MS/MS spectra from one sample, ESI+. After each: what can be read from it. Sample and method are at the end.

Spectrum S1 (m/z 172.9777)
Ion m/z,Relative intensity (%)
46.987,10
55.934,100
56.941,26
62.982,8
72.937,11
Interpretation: Reads as inorganic or metal-containing ion. RT = 307 s

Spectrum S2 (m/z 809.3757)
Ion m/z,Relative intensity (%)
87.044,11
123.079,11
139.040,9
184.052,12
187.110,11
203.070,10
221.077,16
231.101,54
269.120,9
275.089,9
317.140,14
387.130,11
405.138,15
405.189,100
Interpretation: Ion formula probably C44H57O14+. Another ion of the same compound would help confirm this. RT = 308 s.
Fragment ions: 405.189: C22H29O7+ | 405.138: C17H25O11+ | 387.130: C17H23O10+ | 317.140: C18H21O5+ | 275.089: C15H15O5+ | 231.101: C14H15O3+ | 203.070: C12H11O3+ | 184.052: C12H8O2+• | 123.079: C8H11O+ | 87.044: C4H7O2+

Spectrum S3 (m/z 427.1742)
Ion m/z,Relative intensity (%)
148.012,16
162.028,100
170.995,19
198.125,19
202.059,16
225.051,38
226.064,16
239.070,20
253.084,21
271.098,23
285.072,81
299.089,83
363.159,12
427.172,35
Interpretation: [M+Na]+ of C22H28O7; best candidate, uncertain: Asteltoxin C, COc1cc(=O)oc(C=CC=CC=CC2OC3OC(C)C(C)(O)C3(C)C2O)c1C. RT = 308 s.
Chance of each structure for C22H28O7 [M+Na]+: Asteltoxin C, COc1cc(=O)oc(C=CC=CC=CC2OC3OC(C)C(C)(O)C3(C)C2O)c1C (51%) | other (49%)
Fragment ions: 427.172: C22H28NaO7+ precursor | 285.072: C14H14NaO5+ | 239.070: C15H11O3+ | 225.051: C12H10NaO3+ | 202.059: C10H11NaO3+• | 162.028: C7H7NaO3+• | 148.012: C6H5NaO3+•

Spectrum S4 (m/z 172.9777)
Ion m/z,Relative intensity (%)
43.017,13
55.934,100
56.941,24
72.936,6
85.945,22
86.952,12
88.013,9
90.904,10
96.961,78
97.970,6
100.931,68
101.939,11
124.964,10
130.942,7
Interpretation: Reads as inorganic or metal-containing ion. RT = 310 s

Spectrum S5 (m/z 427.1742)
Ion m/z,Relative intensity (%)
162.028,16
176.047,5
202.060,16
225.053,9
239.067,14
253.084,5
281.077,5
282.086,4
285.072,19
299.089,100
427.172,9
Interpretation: Likely Asteltoxin C, COc1cc(=O)oc(C=CC=CC=CC2OC3OC(C)C(C)(O)C3(C)C2O)c1C or a close isomer (C22H28O7, [M+Na]+). Likely class: Furofurans. RT = 310 s.
Chance of each structure for C22H28O7 [M+Na]+: Asteltoxin C, COc1cc(=O)oc(C=CC=CC=CC2OC3OC(C)C(C)(O)C3(C)C2O)c1C (37%) | other (63%)
Fragment ions: 427.172: C22H28NaO7+ precursor | 285.072: C14H14NaO5+ | 281.077: C15H14NaO4+ | 239.067: C13H12NaO3+ | 202.060: C10H11NaO3+• | 162.028: C7H7NaO3+•

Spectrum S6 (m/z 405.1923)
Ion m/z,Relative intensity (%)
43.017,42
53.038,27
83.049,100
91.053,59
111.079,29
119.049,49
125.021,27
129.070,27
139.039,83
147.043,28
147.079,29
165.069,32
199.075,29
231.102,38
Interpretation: Likely Asteltoxin C, COc1cc(=O)oc(C=CC=CC=CC2OC3OC(C)C(C)(O)C3(C)C2O)c1C or a close isomer (C22H28O7, [M+H]+). RT = 311 s.
Chance of each structure for C22H28O7 [M+H]+: Asteltoxin C, COc1cc(=O)oc(C=CC=CC=CC2OC3OC(C)C(C)(O)C3(C)C2O)c1C (32%) | COc1cc(=O)oc(C=CC=CC=CC2OC3(C)C(C)OC(C)(C2O)C3O)c1C (12%) | COc1cc(C=CC=CC=CC2(C)OC3(C)C(C)OC(C)(C2O)C3O)oc(=O)c1 (7%) | other (49%)
Fragment ions: 231.102: C14H15O3+ | 199.075: C13H11O2+ | 165.069: C13H9+ | 147.079: C10H11O+ | 147.043: C9H7O2+ | 139.039: C7H7O3+ | 129.070: C10H9+ | 119.049: C8H7O+ | 111.079: C7H11O+ | 91.053: C7H7+ | 83.049: C5H7O+ | 53.038: C4H5+ | 43.017: C2H3O+

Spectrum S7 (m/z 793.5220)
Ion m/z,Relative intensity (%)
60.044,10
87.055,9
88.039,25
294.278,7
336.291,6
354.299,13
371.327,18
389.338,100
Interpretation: By mass alone: 88.039 C3H6NO2+, 87.055 C3H7N2O+, 60.044 C2H6NO+. RT = 312 s

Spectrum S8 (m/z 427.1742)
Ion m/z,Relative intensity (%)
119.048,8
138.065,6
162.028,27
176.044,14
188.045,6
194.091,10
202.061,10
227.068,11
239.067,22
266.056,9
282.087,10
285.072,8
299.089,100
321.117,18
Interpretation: [M+Na]+ of C22H28O7; best candidate, uncertain: Asteltoxin C, COc1cc(=O)oc(C=CC=CC=CC2OC3OC(C)C(C)(O)C3(C)C2O)c1C. RT = 314 s.
Chance of each structure for C22H28O7 [M+Na]+: Asteltoxin C, COc1cc(=O)oc(C=CC=CC=CC2OC3OC(C)C(C)(O)C3(C)C2O)c1C (61%) | other (39%)
Fragment ions: 285.072: C14H14NaO5+ | 282.087: C15H15NaO4+• | 239.067: C13H12NaO3+ | 176.044: C8H9NaO3+• | 162.028: C7H7NaO3+• | 119.048: C8H7O+

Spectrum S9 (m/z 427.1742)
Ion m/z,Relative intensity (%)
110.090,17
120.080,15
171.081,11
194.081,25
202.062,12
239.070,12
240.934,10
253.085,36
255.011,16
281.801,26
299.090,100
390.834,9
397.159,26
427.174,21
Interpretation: Precursor loses CH2O to 397.159. By mass alone: 120.080 C8H10N+. RT = 317 s

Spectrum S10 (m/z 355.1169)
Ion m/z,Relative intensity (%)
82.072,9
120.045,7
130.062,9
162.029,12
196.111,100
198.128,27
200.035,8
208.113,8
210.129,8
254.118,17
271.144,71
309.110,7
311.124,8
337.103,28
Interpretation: Composition C18H20NaO6+; not identified further. Another ion of the same compound would help confirm this. Some main peaks are unassigned, so the spectrum may be mixed. RT = 318 s

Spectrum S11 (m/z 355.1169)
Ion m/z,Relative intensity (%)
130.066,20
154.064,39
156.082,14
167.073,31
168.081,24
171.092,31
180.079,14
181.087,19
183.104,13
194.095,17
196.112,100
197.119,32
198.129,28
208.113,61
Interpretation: Composition C18H20NaO6+; not identified further. Another ion of the same compound would help confirm this. Some main peaks are unassigned, so the spectrum may be mixed. RT = 318 s

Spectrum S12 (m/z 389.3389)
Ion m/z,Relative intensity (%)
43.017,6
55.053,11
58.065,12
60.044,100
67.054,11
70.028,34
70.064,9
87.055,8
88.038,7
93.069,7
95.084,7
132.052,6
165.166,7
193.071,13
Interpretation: C21H45N2O4+; most likely C21H44N2O4 as [M+H]+. No structure assigned. RT = 320 s.
Fragment ions: 93.069: C7H9+ | 88.038: C3H6NO2+ | 87.055: C3H7N2O+ | 70.064: C4H8N+ | 70.028: C3H4NO+ | 67.054: C5H7+ | 60.044: C2H6NO+ | 58.065: C3H8N+ | 55.053: C4H7+ | 43.017: C2H3O+

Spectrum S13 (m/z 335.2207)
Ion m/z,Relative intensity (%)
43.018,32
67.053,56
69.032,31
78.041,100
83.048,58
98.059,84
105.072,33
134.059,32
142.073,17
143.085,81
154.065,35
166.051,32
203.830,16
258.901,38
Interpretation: By mass alone: 143.085 C11H11+, 43.018 C2H3O+. RT = 320 s

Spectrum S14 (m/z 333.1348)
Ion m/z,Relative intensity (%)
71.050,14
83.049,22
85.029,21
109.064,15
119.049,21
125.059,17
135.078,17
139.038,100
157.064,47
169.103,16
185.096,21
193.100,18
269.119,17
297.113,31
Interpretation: Ion formula probably C18H21O6+. RT = 322 s.
Chance of each structure for C18H20O6 [M+H]+: CCCOC1Cc2c(O)cc(O)cc2OC1c1ccc(O)c(O)c1 (21%) | CCCOc1ccc(C2Oc3cc(O)cc(O)c3CC2O)cc1O (4%) | other (75%)
Fragment ions: 297.113: C18H17O4+ | 193.100: C15H13+ | 185.096: C13H13O+ | 157.064: C11H9O+ | 139.038: C7H7O3+ | 125.059: C7H9O2+ | 119.049: C8H7O+ | 109.064: C7H9O+ | 85.029: C4H5O2+ | 83.049: C5H7O+ | 71.050: C4H7O+

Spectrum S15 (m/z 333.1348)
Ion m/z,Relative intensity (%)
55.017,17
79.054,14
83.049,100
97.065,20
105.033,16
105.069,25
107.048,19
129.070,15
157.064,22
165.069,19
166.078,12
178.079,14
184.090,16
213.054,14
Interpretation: Ion formula probably C18H21O6+. RT = 322 s.
Fragment ions: 213.054: C13H9O3+ | 166.078: C13H10+• | 165.069: C13H9+ | 157.064: C11H9O+ | 129.070: C10H9+ | 107.048: C7H7O+ | 105.069: C8H9+ | 105.033: C7H5O+ | 97.065: C6H9O+ | 83.049: C5H7O+ | 79.054: C6H7+ | 55.017: C3H3O+

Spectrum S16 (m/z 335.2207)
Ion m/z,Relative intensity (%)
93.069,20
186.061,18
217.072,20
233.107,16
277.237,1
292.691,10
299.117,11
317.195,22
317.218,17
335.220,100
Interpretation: Ion formula probably C18H32NaO4+. This scan alone may not settle the call. RT = 322 s

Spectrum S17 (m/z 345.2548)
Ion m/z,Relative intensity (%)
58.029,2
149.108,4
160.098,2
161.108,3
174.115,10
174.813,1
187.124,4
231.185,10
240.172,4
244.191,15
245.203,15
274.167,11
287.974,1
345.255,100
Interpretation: C21H33N2O2+; most likely C21H32N2O2 as [M+H]+. No structure assigned. RT = 344 s.
Fragment ions: 345.255: C21H33N2O2+ precursor | 274.167: C16H22N2O2+• | 244.191: C16H24N2+• | 240.172: C17H22N+ | 231.185: C15H23N2+ | 174.115: C11H14N2+• | 161.108: C10H13N2+ | 160.098: C10H12N2+• | 149.108: C9H13N2+ | 58.029: C2H4NO+

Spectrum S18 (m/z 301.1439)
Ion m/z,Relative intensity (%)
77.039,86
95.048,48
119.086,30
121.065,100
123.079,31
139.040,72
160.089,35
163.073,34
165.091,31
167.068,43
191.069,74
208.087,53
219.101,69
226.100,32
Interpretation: Ion formula probably C18H21O4+. RT = 345 s.
Fragment ions: 219.101: C13H15O3+ | 208.087: C15H12O+• | 191.069: C11H11O3+ | 165.091: C10H13O2+ | 160.089: C11H12O+• | 123.079: C8H11O+ | 121.065: C8H9O+ | 119.086: C9H11+ | 95.048: C6H7O+ | 77.039: C6H5+

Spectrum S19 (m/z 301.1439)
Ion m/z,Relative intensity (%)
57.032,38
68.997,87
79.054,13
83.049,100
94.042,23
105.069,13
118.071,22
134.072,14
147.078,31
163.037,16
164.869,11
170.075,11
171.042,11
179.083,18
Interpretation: Composition C18H21O4+; not identified further. This scan alone may not settle the call. RT = 346 s.
Chance of each structure for C18H20O4 [M+H]+: CC=CC=CC1OC1C=CC=Cc1oc(=O)cc(OC)c1C (in silico) (11%) | CC=CC=CC1OC1C=CC=Cc1cc(OC)c(C)c(=O)o1 (in silico) (5%) | other (84%)
Fragment ions: 171.042: C11H7O2+ | 134.072: C9H10O+• | 105.069: C8H9+ | 94.042: C6H6O+• | 83.049: C5H7O+ | 79.054: C6H7+ | 68.997: C3HO2+ | 57.032: C3H5O+

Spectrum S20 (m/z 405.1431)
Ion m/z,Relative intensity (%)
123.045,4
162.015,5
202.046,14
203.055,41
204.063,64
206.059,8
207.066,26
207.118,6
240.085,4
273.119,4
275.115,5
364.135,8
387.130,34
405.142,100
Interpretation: C21H22N2NaO5+; most likely C21H22N2O5 as [M+Na]+. No structure assigned. Another ion of the same compound would help confirm this. RT = 347 s.
Fragment ions: 405.142: C21H22N2NaO5+ precursor | 387.130: C21H20N2NaO4+ | 273.119: C13H18N2NaO3+ | 207.066: C14H9NO+• | 206.059: C14H8NO+ | 204.063: C9H11NNaO3+ | 203.055: C9H10NNaO3+• | 202.046: C9H9NNaO3+ | 162.015: C6H5NNaO3+ | 123.045: C7H7O2+

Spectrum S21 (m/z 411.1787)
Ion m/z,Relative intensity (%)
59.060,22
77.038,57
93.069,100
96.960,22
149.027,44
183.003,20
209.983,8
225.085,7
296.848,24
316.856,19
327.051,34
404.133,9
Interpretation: Ion formula probably C22H28NaO6+. Another ion of the same compound would help confirm this. Some main peaks are unassigned, so the spectrum may be mixed. RT = 349 s

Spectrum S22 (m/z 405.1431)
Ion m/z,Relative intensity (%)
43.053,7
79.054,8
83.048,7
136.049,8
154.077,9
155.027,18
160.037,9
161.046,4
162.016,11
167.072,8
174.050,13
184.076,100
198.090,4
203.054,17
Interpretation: By mass alone: 79.054 C6H7+, 43.053 C3H7+. Tentative formulas, best first: C21H20F3N2O3+ (98% of fragment height). RT = 350 s

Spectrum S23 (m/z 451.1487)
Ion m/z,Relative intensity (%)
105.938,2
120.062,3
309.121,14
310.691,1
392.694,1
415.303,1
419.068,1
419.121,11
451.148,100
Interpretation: Ion formula probably C22H24N2NaO7+. RT = 350 s.
Fragment ions: 451.148: C22H24N2NaO7+ precursor | 419.121: C21H20N2NaO6+

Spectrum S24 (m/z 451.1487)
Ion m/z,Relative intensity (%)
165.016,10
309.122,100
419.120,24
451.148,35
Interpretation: Ion formula probably C22H24N2NaO7+. RT = 350 s.
Fragment ions: 451.148: C22H24N2NaO7+ precursor | 419.120: C21H20N2NaO6+ | 165.016: C6H6NaO4+

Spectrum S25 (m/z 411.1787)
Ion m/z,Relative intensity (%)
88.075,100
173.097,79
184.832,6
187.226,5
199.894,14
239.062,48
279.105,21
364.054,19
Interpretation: Composition C22H28NaO6+; not identified further. Another ion of the same compound would help confirm this. Some main peaks are unassigned, so the spectrum may be mixed. RT = 351 s

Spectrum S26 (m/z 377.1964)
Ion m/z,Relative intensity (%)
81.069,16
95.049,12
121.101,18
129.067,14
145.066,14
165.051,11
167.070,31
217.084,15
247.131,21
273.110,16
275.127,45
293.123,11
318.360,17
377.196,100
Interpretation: C21H29O6+; most likely C21H28O6 as [M+H]+. No structure assigned. This scan alone may not settle the call. RT = 351 s.
Fragment ions: 377.196: C21H29O6+ precursor | 275.127: C16H19O4+ | 273.110: C16H17O4+ | 247.131: C15H19O3+ | 217.084: C13H13O3+ | 167.070: C9H11O3+ | 121.101: C9H13+ | 95.049: C6H7O+ | 81.069: C6H9+

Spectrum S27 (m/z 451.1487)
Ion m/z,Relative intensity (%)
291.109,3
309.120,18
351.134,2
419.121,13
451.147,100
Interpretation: Ion formula probably C22H24N2NaO7+. RT = 352 s.
Fragment ions: 451.147: C22H24N2NaO7+ precursor | 419.121: C21H20N2NaO6+ | 351.134: C20H19N2O4+ | 291.109: C16H16N2NaO2+

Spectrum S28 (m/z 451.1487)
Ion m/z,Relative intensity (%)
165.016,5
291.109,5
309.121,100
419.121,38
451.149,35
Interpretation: Ion formula probably C22H24N2NaO7+. RT = 352 s.
Fragment ions: 451.149: C22H24N2NaO7+ precursor | 419.121: C21H20N2NaO6+ | 291.109: C16H16N2NaO2+ | 165.016: C6H6NaO4+

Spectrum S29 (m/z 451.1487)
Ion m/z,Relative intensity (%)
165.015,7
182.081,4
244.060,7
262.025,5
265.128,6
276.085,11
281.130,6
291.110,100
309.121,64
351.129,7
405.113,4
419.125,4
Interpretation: C22H24N2NaO7+; most likely C22H24N2O7 as [M+Na]+. No structure assigned. RT = 352 s.
Fragment ions: 351.129: C18H20N2NaO4+ | 244.060: C13H10NO4+ | 182.081: C9H12NO3+ | 165.015: C6H6NaO4+

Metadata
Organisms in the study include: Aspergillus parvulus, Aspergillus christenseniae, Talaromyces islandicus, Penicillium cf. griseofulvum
MS platform: 6545 Q-TOF LC/MS
Data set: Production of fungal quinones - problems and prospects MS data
Tags: Penicillium, quinones, toluquinone, terreic acid, anthraquinones
MassIVE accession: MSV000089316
